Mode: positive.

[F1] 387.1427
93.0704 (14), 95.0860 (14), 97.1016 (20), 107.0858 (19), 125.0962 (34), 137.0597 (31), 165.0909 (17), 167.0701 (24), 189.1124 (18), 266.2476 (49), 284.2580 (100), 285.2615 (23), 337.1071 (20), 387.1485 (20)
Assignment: Best ion formula, uncertain: C21H23O7+. This scan alone may not settle the call. Elutes at 236 s.

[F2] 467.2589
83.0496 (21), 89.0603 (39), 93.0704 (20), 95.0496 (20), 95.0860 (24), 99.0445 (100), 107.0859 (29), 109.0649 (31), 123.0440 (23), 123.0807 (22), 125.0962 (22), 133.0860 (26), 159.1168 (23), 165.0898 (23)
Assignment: Small ions: 109.0649 C7H9O+, 99.0445 C5H7O2+, 89.0603 C4H9O2+. Elutes at 236 s.

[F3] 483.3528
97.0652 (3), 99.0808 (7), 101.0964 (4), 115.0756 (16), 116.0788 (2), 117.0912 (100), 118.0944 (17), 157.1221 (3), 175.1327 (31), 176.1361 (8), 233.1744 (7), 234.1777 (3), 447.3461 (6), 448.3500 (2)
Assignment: [M+H]+ of C24H50O9; best candidate, uncertain: PPG (8), CC(O)COC(C)COC(C)COC(C)COC(C)COC(C)COC(C)COC(C)CO. Likely class: Organooxygen compounds. Elutes at 237 s.
Structure candidates for C24H50O9 [M+H]+, most likely first: PPG (8), CC(O)COC(C)COC(C)COC(C)COC(C)COC(C)COC(C)COC(C)CO 0.62; CC(O)COC(C)COC(C)COC(C)COCC(C)OCC(C)OCC(C)OCC(C)O 0.06; OCCCOCCCOCCCOCCCOCCCOCCCOCCCOCCCO 0.06; none of these 0.26

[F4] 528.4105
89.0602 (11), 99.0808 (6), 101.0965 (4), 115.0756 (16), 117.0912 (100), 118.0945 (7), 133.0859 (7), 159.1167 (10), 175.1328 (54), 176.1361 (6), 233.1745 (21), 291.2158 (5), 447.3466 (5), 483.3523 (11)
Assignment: Ion C26H58NO9+, likely [M+NH4]+ of C26H54O9; structure open. Likely class: Organooxygen compounds. Elutes at 237 s.
Structure candidates for C26H54O9 [M+NH4]+, most likely first: CCOCC(C)OCC(C)OCC(C)OCC(C)OCC(C)OCC(C)OCC(C)OCC(C)O 0.24; CCOC(C)COC(C)COC(C)COC(C)COC(C)COC(C)COC(C)COC(C)CO 0.15; none of these 0.61

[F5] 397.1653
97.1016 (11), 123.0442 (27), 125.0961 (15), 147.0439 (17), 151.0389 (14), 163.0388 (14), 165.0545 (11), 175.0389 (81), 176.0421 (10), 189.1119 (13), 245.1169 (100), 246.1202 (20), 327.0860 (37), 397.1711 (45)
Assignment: Best ion formula, uncertain: C23H25O6+. Elutes at 237 s.

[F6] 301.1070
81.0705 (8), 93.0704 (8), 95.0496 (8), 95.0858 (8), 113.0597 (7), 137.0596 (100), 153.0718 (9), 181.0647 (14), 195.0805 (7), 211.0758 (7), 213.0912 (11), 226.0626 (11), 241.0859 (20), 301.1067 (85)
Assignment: Best ion formula, uncertain: C17H17O5+. Elutes at 238 s.
Structure candidates for C17H16O5 [M+H]+, most likely first: 2,3-bis(4-hydroxy-3-methoxyphenyl)prop-2-enal, COc1cc(C=C(C=O)c2ccc(O)c(OC)c2)ccc1O 0.08; COc1cc(C=Cc2cc(C=O)c(O)c(OC)c2)ccc1O 0.04; none of these 0.88

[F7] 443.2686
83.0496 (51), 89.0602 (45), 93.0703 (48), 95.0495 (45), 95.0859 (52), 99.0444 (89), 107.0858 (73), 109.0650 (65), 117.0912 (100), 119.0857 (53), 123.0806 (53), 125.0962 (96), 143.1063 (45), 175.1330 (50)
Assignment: Small ions: 125.0962 C8H13O+, 117.0912 C6H13O2+, 99.0444 C5H7O2+. Elutes at 238 s.

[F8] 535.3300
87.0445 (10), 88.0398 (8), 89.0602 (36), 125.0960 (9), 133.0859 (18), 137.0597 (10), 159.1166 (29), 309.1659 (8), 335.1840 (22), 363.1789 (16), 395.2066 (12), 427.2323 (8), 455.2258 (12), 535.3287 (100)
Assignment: Small ions: 159.1166 C12H15+, 89.0602 C4H9O2+, 87.0445 C4H7O2+. Elutes at 239 s.

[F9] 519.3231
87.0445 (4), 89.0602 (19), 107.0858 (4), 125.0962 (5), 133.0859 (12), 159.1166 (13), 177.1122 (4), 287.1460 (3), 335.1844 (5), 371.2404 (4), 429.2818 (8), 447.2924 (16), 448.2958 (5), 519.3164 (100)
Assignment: Small ions: 159.1166 C12H15+, 125.0962 C8H13O+, 89.0602 C4H9O2+. Elutes at 239 s.

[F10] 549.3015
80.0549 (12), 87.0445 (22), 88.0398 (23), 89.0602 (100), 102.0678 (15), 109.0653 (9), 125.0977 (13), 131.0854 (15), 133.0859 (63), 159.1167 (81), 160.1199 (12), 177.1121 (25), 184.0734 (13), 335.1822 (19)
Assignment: Tentative formulas, best first: C25H45N2O11+, score 0.21. Small ions: 159.1167 C12H15+, 89.0602 C4H9O2+, 88.0398 C3H6NO2+. Elutes at 239 s.

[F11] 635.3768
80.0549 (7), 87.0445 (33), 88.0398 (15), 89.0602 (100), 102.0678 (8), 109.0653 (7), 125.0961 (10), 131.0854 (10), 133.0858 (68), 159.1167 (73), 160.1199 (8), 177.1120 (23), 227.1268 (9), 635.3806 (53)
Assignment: Best ion formula, uncertain: C35H55O10+. This scan alone may not settle the call. Elutes at 239 s.

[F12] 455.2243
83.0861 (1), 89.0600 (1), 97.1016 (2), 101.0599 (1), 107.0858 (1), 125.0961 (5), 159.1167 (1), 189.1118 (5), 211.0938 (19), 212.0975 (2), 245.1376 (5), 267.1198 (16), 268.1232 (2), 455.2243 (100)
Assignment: Best ion formula, uncertain: C21H36NaO9+. Elutes at 240 s.

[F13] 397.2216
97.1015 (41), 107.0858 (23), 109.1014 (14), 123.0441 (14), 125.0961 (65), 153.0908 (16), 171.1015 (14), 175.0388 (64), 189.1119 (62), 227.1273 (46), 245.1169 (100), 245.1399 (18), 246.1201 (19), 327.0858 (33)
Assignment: Small ions: 125.0961 C8H13O+, 107.0858 C8H11+, 97.1015 C7H13+. Elutes at 240 s.

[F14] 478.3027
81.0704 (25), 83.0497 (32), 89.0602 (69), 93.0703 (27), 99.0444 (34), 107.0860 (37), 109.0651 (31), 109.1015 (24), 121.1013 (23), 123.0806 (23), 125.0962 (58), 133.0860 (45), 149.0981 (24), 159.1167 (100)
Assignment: Best ion formula, uncertain: C23H44NO9+. Elutes at 241 s.

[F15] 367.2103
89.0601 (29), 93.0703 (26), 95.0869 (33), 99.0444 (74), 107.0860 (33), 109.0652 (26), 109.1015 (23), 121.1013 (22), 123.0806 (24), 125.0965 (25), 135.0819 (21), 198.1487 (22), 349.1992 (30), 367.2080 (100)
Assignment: Small ions: 107.0860 C8H11+, 99.0444 C5H7O2+, 89.0601 C4H9O2+. Elutes at 241 s.

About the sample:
Source given for the study: drinking fountain
Mass spectrometer: Q Exactive
Preparation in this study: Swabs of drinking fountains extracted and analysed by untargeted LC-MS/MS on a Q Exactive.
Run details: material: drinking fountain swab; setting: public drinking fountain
Study: Wide MS Course Human Habitat Group 5
Keywords: Metabolomics, Meta-metabolimcs
Repository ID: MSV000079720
